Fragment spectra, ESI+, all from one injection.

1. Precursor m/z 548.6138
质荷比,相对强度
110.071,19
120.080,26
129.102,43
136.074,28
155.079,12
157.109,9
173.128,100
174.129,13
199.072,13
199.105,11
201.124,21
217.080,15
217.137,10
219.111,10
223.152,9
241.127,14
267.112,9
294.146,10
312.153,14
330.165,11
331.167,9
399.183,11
No annotation. Retention time: 4.7 min.

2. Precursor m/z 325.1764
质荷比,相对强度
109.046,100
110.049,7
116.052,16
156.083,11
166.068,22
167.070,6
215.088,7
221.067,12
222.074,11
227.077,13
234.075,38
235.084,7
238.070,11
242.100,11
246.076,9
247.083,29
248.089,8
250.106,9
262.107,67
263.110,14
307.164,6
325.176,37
Ion formula C19H26NaO3+; adduct and structure open. Another ion of the same compound would help confirm this. Much of the strong signal is not assigned to this ion. Retention time: 5.4 min.

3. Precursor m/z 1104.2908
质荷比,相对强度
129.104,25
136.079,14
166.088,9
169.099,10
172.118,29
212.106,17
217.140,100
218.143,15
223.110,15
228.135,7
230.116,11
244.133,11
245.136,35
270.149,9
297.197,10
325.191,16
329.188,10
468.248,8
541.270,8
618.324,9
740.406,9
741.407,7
Low-mass fragments fit 172.118 C6H14N5O+. Retention time: 5.4 min.

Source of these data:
Species: Homo sapiens
MS platform: maXis
Method: aqueous extract, maXis
Material: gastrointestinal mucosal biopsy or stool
Dataset: Human dataset
